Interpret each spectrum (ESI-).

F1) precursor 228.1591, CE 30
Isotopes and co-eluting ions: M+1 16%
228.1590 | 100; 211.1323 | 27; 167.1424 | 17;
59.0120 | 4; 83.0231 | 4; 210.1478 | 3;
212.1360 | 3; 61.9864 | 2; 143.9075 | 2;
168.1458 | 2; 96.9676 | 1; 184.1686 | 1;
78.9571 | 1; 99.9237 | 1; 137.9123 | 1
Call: Neutral losses: NH3 to 211.1323, H2O to 210.1478. RT 600 s.

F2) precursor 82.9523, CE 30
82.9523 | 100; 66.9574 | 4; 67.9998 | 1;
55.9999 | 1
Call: Likely inorganic or metal-containing ion. This scan alone may not settle the call. The spectrum may be mixed. RT 608 s.

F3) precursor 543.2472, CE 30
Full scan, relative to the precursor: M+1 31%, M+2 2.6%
306.0750 | 100 "C10H16N3O6S-"; 143.0444 | 64 "C5H7N2O3-"; 272.0876 | 52 "C10H14N3O6-";
128.0334 | 51; 254.0770 | 33 "C10H12N3O5-"; 210.0868 | 24 "C9H12N3O3-";
179.0445 | 18 "C8H7N2O3-"; 160.0054 | 17; 543.2445 | 15 "C24H39N4O8S- (precursor)";
288.0649 | 14; 74.0229 | 12; 307.0775 | 11;
177.0322 | 10; 146.0440 | 8; 152.9940 | 7;
99.0543 | 6; 153.0645 | 4; 86.0227 | 4;
197.0549 | 4 "C8H9N2O4-"; 273.0915 | 4; 236.1637 | 2;
166.0967 | 2; 167.0444 | 2; 306.1101 | 2;
483.3124 | 2
Call: Likely formula C24H40N4O8S ([M-H]-, ion C24H39N4O8S-). RT 599 s.

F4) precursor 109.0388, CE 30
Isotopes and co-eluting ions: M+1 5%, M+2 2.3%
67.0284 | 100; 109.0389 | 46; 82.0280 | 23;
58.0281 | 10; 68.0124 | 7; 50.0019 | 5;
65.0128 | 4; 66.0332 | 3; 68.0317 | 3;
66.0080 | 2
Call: Neutral losses: HCN to 82.0280, C2H2O to 67.0284. RT 605 s.

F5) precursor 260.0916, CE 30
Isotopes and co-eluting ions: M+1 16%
260.0915 | 100 "C14H14NO4- (precursor)"; 147.0433 | 52 "C9H7O2-"; 149.0589 | 37 "C9H9O2-";
91.0535 | 29; 216.1016 | 28 "C13H14NO2- loss of CO2"; 112.0385 | 26;
198.0908 | 25 "C13H12NO- loss of CH2O3"; 174.0903 | 22; 57.0329 | 16;
124.0385 | 14; 188.1064 | 14 "C12H14NO- loss of C2O3"; 135.0434 | 11 "C8H7O2-";
111.0306 | 10; 84.0435 | 10; 119.0481 | 8;
90.9314 | 7; 170.0954 | 7; 146.9211 | 6;
221.8416 | 6; 156.0801 | 5 "C11H10N-"; 186.0912 | 4 "C12H12NO- loss of C2H2O3";
172.1119 | 4 "C12H14N- loss of C2O4"; 85.0276 | 3; 96.0435 | 3;
168.0279 | 3; 193.0491 | 3 "C10H9O4- loss of C4H5N"; 125.0955 | 3;
158.0954 | 3
Call: Tentative composition C14H14NO4-. RT 597 s.

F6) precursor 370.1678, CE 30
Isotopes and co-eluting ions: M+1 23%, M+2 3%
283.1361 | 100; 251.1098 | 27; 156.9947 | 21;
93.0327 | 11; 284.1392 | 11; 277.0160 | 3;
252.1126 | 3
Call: Formula candidates: C18H28NO5S- (62% of fragment height). Top candidate: [M-H]- of C18H29NO5S. Assuming C18H28NO5S-: main product ions: 283.1361 C15H23O3S-, 251.1098 C14H19O2S-, 156.9947 C6H5O3S-. RT 608 s.

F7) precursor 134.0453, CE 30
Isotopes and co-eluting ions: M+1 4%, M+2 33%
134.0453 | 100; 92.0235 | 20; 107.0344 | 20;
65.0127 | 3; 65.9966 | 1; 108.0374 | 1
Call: Composition C4H8NO4-; not identified further. Possibly formed in the source. RT 598 s.

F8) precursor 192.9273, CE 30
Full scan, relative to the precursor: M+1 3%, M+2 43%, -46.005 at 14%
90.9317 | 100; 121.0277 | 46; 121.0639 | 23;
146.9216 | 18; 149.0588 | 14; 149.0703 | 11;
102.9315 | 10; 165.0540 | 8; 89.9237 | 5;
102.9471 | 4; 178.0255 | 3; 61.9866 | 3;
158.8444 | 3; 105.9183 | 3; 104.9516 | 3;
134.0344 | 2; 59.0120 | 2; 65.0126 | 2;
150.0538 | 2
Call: Likely inorganic or metal-containing ion. RT 607 s.

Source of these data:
Source: Homo sapiens
Material: colorectal cancer cells
Treatment: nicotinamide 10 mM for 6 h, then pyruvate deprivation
Genotype: SIRT3 knockdown (shSIRT3)
Time: 72 h pyruvate deprivation
Method: negative mode, HSS T3 reversed phase
Strain: RKO
Title: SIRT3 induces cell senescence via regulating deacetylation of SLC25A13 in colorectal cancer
